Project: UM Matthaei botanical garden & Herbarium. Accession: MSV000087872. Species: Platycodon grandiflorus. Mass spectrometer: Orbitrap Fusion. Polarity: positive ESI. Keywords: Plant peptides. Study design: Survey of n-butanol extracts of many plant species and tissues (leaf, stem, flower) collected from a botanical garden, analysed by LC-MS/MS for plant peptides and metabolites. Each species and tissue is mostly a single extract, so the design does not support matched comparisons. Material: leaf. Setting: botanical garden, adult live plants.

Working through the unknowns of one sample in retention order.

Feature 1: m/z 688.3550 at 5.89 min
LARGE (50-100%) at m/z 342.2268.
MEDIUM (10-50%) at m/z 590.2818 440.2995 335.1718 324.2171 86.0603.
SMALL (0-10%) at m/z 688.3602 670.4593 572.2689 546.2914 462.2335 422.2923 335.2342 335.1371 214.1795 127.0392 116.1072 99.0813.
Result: Tentative formulas, best first: C33H54NO14+, score 0.40. Low-mass fragments fit 116.1072 C6H14NO+, 99.0813 C6H11O+, 86.0603 C4H8NO+.

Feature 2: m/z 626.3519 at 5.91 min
LARGE (50-100%) at m/z 626.3508 [C30H53NNaO11+ (precursor)].
MEDIUM (10-50%) at m/z 528.2759 [C24H43NNaO10+] 398.2143 [C18H33NNaO7+].
SMALL (0-10%) at m/z 512.2831 414.2109 377.6962 177.0518 [C8H10NaO3+] 150.1854 98.0606 [C5H8NO+] 72.9127.
Result: Tentative composition C30H53NNaO11+. Estimated probability 0.65.

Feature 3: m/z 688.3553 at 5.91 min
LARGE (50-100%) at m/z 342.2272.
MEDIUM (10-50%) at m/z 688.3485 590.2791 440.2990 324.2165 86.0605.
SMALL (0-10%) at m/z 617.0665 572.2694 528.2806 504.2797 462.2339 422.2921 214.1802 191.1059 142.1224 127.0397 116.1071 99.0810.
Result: Tentative formulas, best first: C33H54NO14+, score 0.42. Low-mass fragments fit 116.1071 C6H14NO+, 86.0605 C4H8NO+.

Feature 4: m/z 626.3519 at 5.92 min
LARGE (50-100%) at m/z 626.3502 [C30H53NNaO11+ (precursor)].
MEDIUM (10-50%) at m/z 512.2824 [C24H43NNaO9+] 398.2148 [C18H33NNaO7+].
SMALL (0-10%) at m/z 528.2786 516.6136 446.2837 414.2081 [C18H33NNaO8+] 370.9474 314.9637 300.1422 [C12H23NNaO6+] 169.1186 112.9349 87.1177 [C6H15+].
Result: Tentative composition C30H53NNaO11+. Estimated probability 0.65.

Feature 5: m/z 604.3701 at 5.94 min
LARGE (50-100%) at m/z 328.2480 [C18H34NO4+].
MEDIUM (10-50%) at m/z 490.3005 [C24H44NO9+] 344.2433 [C18H34NO5+] 86.0607 [C4H8NO+].
SMALL (0-10%) at m/z 604.3702 [C30H54NO11+ (precursor)] 506.2965 442.3153 424.3062 335.2302 335.1775 335.1367 326.2314 [C18H32NO4+] 310.2378 265.0503 214.1800 [C12H24NO2+] 116.1071 [C6H14NO+] 115.0757 [C6H11O2+] 93.9324.
Result: Tentative composition C30H54NO11+. Another ion of the same compound would help confirm this. Estimated probability 0.55.

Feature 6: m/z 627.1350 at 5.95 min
LARGE (50-100%) at m/z 627.1343 [C30H27O15+ (precursor)] 433.0926 [C24H17O8+] 286.0467 [C15H10O6+•] 177.0544 [C10H9O3+].
MEDIUM (10-50%) at m/z 479.0979 [C25H19O10+] 461.0851 [C25H17O9+] 401.0646 [C23H13O7+] 297.0395 [C16H9O6+] 285.0387 [C15H9O6+] 257.0443 [C14H9O5+].
SMALL (0-10%) at m/z 609.1249 [C30H25O14+] 311.0559 [C17H11O6+] 258.0508 228.1747 204.1799 156.8465 147.1151 137.0595 [C8H9O2+].
Result: Likely formula C30H26O15 ([M+H]+, ion C30H27O15+). Estimated probability 0.74.

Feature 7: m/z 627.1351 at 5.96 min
LARGE (50-100%) at m/z 627.1337 [C30H27O15+ (precursor)] 433.0922 [C24H17O8+] 286.0471 [C15H10O6+•] 177.0546 [C10H9O3+].
MEDIUM (10-50%) at m/z 479.0959 [C25H19O10+] 461.0851 [C25H17O9+] 401.0650 [C23H13O7+] 311.0548 [C17H11O6+] 297.0397 [C16H9O6+] 285.0388 [C15H9O6+] 137.0593 [C8H9O2+].
SMALL (0-10%) at m/z 465.0758 268.2676 259.9947 172.0394 166.1360 163.8792 123.0444 [C7H7O2+].
Result: Likely formula C30H26O15 ([M+H]+, ion C30H27O15+). Estimated probability 0.74.

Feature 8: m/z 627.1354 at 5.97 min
LARGE (50-100%) at m/z 627.1332 [C30H27O15+ (precursor)] 286.0464 [C15H10O6+•].
MEDIUM (10-50%) at m/z 479.0973 [C25H19O10+] 461.0872 [C25H17O9+] 433.0932 [C24H17O8+] 401.0667 [C23H13O7+] 335.1879 177.0544 [C10H9O3+].
SMALL (0-10%) at m/z 342.0954 [C15H18O9+•] 336.0001 311.0531 297.0383 [C16H9O6+] 285.0381 [C15H9O6+] 257.0425 137.0595 [C8H9O2+] 104.0766 79.9972 75.9977.
Result: Likely formula C30H26O15 ([M+H]+, ion C30H27O15+). Estimated probability 0.72.

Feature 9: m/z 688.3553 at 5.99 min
LARGE (50-100%) at m/z 342.2271 [C18H32NO5+] 214.1802 [C12H24NO2+].
MEDIUM (10-50%) at m/z 590.2802 [C27H44NO13+] 462.2346 [C21H36NO10+] 440.3009 [C24H42NO6+] 86.0607 [C4H8NO+].
SMALL (0-10%) at m/z 688.3522 [C33H54NO14+ (precursor)] 422.2903 [C24H40NO5+] 421.6772 377.8354 189.9670 184.8543 181.1209 127.0392 [C6H7O3+] 52.9097.
Result: Tentative composition C33H54NO14+. Another ion of the same compound would help confirm this. Estimated probability 0.79.

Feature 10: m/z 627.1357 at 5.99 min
LARGE (50-100%) at m/z 627.1349 [C30H27O15+ (precursor)] 286.0466 [C15H10O6+•].
MEDIUM (10-50%) at m/z 479.0958 [C25H19O10+] 461.0862 [C25H17O9+] 433.0931 [C24H17O8+] 311.0557 [C17H11O6+] 297.0408 [C16H9O6+] 285.0381 [C15H9O6+] 257.0434 [C14H9O5+] 177.0543 [C10H9O3+].
SMALL (0-10%) at m/z 465.0819 [C24H17O10+] 435.1068 [C24H19O8+] 401.0658 [C23H13O7+] 389.6835 339.3412 318.9866 137.0598 [C8H9O2+] 110.1507.
Result: Likely formula C30H26O15 ([M+H]+, ion C30H27O15+). Estimated probability 0.73.

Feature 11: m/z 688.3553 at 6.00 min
LARGE (50-100%) at m/z 342.2270 [C18H32NO5+].
MEDIUM (10-50%) at m/z 688.3508 [C33H54NO14+ (precursor)] 590.2809 [C27H44NO13+] 462.2332 [C21H36NO10+] 440.3006 [C24H42NO6+] 214.1800 [C12H24NO2+] 86.0607 [C4H8NO+].
SMALL (0-10%) at m/z 616.0734 612.6018 422.2911 [C24H40NO5+] 342.1852 [C24H24NO+] 324.2164 [C18H30NO4+] 257.7173 191.1064 [C12H15O2+] 127.0388 [C6H7O3+] 116.1074 [C6H14NO+] 108.8939 54.9712.
Result: Tentative composition C33H54NO14+. Another ion of the same compound would help confirm this. Estimated probability 0.61.

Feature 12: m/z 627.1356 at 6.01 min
LARGE (50-100%) at m/z 627.1340 [C30H27O15+ (precursor)] 433.0909 [C24H17O8+] 286.0467 [C15H10O6+•] 177.0546 [C10H9O3+].
MEDIUM (10-50%) at m/z 479.0968 [C25H19O10+] 461.0871 [C25H17O9+] 401.0641 [C23H13O7+] 297.0384 [C16H9O6+] 285.0391 [C15H9O6+] 137.0597 [C8H9O2+].
SMALL (0-10%) at m/z 465.0831 [C24H17O10+] 435.1060 [C24H19O8+] 291.9616 50.0788.
Result: Likely formula C30H26O15 ([M+H]+, ion C30H27O15+). Estimated probability 0.74.

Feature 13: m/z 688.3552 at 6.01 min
LARGE (50-100%) at m/z 342.2270 [C18H32NO5+].
MEDIUM (10-50%) at m/z 590.2784 [C27H44NO13+] 462.2330 [C21H36NO10+] 440.3013 [C24H42NO6+] 335.1906 214.1799 [C12H24NO2+] 86.0605 [C4H8NO+].
SMALL (0-10%) at m/z 688.3554 [C33H54NO14+ (precursor)] 335.1510 324.2155 [C18H30NO4+] 127.0389 [C6H7O3+] 122.0120 118.9629 116.1070 [C6H14NO+] 99.0807 [C6H11O+] 82.9159 54.9577 52.9710.
Result: Tentative composition C33H54NO14+. Another ion of the same compound would help confirm this. Estimated probability 0.80.

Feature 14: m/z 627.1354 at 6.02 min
LARGE (50-100%) at m/z 627.1332 [C30H27O15+ (precursor)] 433.0911 [C24H17O8+] 286.0467 [C15H10O6+•] 177.0544 [C10H9O3+].
MEDIUM (10-50%) at m/z 479.0952 [C25H19O10+] 461.0855 [C25H17O9+] 401.0663 [C23H13O7+] 297.0388 [C16H9O6+] 285.0391 [C15H9O6+] 257.0436 [C14H9O5+] 137.0596 [C8H9O2+].
SMALL (0-10%) at m/z 569.7828 520.9437 465.0856 435.1055 [C24H19O8+] 311.0539 [C17H11O6+] 284.1658 194.0566.
Result: Likely formula C30H26O15 ([M+H]+, ion C30H27O15+). Estimated probability 0.74.

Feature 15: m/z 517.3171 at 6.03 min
LARGE (50-100%) at m/z 499.3057 [C30H43O6+] 469.2944 [C29H41O5+] 455.3150 [C29H43O4+] 203.1432 [C14H19O+] 187.1481 [C14H19+].
MEDIUM (10-50%) at m/z 517.3193 [C30H45O7+ (precursor)] 453.2993 [C29H41O4+] 435.2888 [C29H39O3+] 407.2928 [C28H39O2+] 335.1976 231.1376 [C15H19O2+] 217.1588 [C15H21O+] 205.1585 [C14H21O+] 201.1637 [C15H21+] 199.1478 [C15H19+] 189.1637 [C14H21+] 119.0857 [C9H11+] 95.0860 [C7H11+].
Result: Likely formula C30H44O7 ([M+H]+, ion C30H45O7+). Estimated probability 0.75.

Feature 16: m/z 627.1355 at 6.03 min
LARGE (50-100%) at m/z 627.1351 [C30H27O15+ (precursor)] 286.0469 [C15H10O6+•].
MEDIUM (10-50%) at m/z 479.0956 [C25H19O10+] 461.0867 [C25H17O9+] 433.0911 [C24H17O8+] 401.0638 [C23H13O7+] 297.0392 [C16H9O6+] 257.0436 [C14H9O5+] 177.0545 [C10H9O3+].
SMALL (0-10%) at m/z 467.0897 465.0848 151.1290 137.0598 [C8H9O2+].
Result: Likely formula C30H26O15 ([M+H]+, ion C30H27O15+). Estimated probability 0.74.

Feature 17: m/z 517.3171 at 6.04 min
LARGE (50-100%) at m/z 469.2945 [C29H41O5+] 203.1429 [C14H19O+] 187.1480 [C14H19+].
MEDIUM (10-50%) at m/z 517.3157 [C30H45O7+ (precursor)] 499.3044 [C30H43O6+] 481.2952 [C30H41O5+] 455.3149 [C29H43O4+] 453.2990 [C29H41O4+] 435.2885 [C29H39O3+] 417.2789 [C29H37O2+] 407.2948 [C28H39O2+] 217.1588 [C15H21O+] 213.1634 [C16H21+] 205.1581 [C14H21O+] 201.1637 [C15H21+] 199.1479 [C15H19+] 189.1630 [C14H21+] 95.0859 [C7H11+].
Result: Likely formula C30H44O7 ([M+H]+, ion C30H45O7+). Estimated probability 0.76.

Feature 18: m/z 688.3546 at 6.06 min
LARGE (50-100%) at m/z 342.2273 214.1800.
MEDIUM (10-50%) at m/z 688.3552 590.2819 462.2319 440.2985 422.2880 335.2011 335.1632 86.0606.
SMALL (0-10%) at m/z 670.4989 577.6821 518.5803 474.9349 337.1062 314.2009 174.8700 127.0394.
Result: Tentative formulas, best first: C33H54NO14+, score 0.42. Low-mass fragments fit 127.0394 C6H7O3+, 86.0606 C4H8NO+.

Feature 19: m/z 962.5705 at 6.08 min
LARGE (50-100%) at m/z 145.0494 [C6H9O4+] 85.0289 [C4H5O2+].
MEDIUM (10-50%) at m/z 325.1126 [C12H21O10+] 163.0600 [C6H11O5+] 127.0390 [C6H7O3+] 115.0756 [C6H11O2+] 97.0287 [C5H5O2+].
SMALL (0-10%) at m/z 441.3721 [C30H49O2+] 423.3618 [C30H47O+] 299.2746 289.0914 191.1791 189.1638 109.0291 108.1409 94.0605 91.0393 71.0496 [C4H7O+].
Result: Likely formula C48H80O18 ([M+NH4]+, ion C48H84NO18+). Estimated probability 0.90.

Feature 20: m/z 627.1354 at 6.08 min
LARGE (50-100%) at m/z 627.1339 [C30H27O15+ (precursor)].
MEDIUM (10-50%) at m/z 479.0963 [C25H19O10+] 465.0813 [C24H17O10+] 461.0845 [C25H17O9+] 433.0916 [C24H17O8+] 401.0676 [C23H13O7+] 286.0467 [C15H10O6+•] 285.0382 [C15H9O6+] 177.0547 [C10H9O3+].
SMALL (0-10%) at m/z 514.3501 311.0509 297.0369 243.1044 234.9911 137.0601 [C8H9O2+] 99.9237 93.9049.
Result: Likely formula C30H26O15 ([M+H]+, ion C30H27O15+). Estimated probability 0.73.

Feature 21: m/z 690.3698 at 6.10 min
LARGE (50-100%) at m/z 328.2479 [C18H34NO4+].
MEDIUM (10-50%) at m/z 592.2940 [C27H46NO13+] 576.2997 [C27H46NO12+] 344.2433 [C18H34NO5+] 116.1072 86.0605.
SMALL (0-10%) at m/z 690.3659 [C33H56NO14+ (precursor)] 532.3116 [C26H46NO10+] 442.3150 [C24H44NO6+] 326.2338 [C18H32NO4+] 321.7517 310.2374 [C18H32NO3+] 279.0261 214.1803 [C12H24NO2+] 208.2237 127.0392 115.0758.
Result: Tentative composition C33H56NO14+. A better scan would help confirm this. Estimated probability 0.58.

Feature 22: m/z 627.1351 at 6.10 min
LARGE (50-100%) at m/z 627.1345 [C30H27O15+ (precursor)].
MEDIUM (10-50%) at m/z 479.0958 [C25H19O10+] 461.0871 [C25H17O9+] 433.0954 401.0664 [C23H13O7+] 335.2020 335.1638 [C22H23O3+] 297.0389 [C16H9O6+] 286.0465 [C15H10O6+•] 177.0545 [C10H9O3+].
SMALL (0-10%) at m/z 535.1899 359.0703 353.1871 335.2829 301.3646 257.0431 [C14H9O5+] 149.0590 [C9H9O2+] 87.9812.
Result: Likely formula C30H26O15 ([M+H]+, ion C30H27O15+). Estimated probability 0.70.

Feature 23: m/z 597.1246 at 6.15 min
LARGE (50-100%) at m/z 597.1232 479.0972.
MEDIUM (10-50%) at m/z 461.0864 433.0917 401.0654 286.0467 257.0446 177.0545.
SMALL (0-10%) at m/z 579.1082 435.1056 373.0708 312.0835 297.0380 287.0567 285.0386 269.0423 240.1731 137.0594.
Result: Tentative formulas, best first: C29H25O14+, score 0.81. The first would be C29H24O14 as [M+H]+. Under C29H25O14+: fragment formulas: 479.0972 C25H19O10+, 461.0864 C25H17O9+, 435.1056 C24H19O8+, 433.0917 C24H17O8+, 401.0654 C23H13O7+, 373.0708 C22H13O6+, 297.0380 C16H9O6+, 285.0386 C15H9O6+, 257.0446 C14H9O5+, 177.0545 C10H9O3+, 137.0594 C8H9O2+.

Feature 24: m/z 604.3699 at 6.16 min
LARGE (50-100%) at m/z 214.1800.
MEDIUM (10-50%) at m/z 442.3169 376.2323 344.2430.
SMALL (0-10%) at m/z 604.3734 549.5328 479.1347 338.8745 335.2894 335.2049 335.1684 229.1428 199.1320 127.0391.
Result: Tentative formulas, best first: C30H54NO11+, score 0.70. Under C30H54NO11+: fragments: 442.3169 C24H44NO6+, 376.2323 C18H34NO7+, 344.2430 C18H34NO5+, 335.2049 C16H31O7+, 335.1684 C15H27O8+, 214.1800 C12H24NO2+, 199.1320 C11H19O3+. Precursor loses C6H10O5 to 442.3169.

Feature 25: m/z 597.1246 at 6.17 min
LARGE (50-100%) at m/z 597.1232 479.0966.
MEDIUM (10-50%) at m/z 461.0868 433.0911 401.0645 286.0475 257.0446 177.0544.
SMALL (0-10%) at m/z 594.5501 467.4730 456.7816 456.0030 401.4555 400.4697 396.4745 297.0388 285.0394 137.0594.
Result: Tentative formulas, best first: C29H25O14+, score 0.86. The first would be C29H24O14 as [M+H]+. Under C29H25O14+: assigned ions: 479.0966 C25H19O10+, 461.0868 C25H17O9+, 433.0911 C24H17O8+, 401.0645 C23H13O7+, 297.0388 C16H9O6+, 285.0394 C15H9O6+, 257.0446 C14H9O5+, 177.0544 C10H9O3+, 137.0594 C8H9O2+.
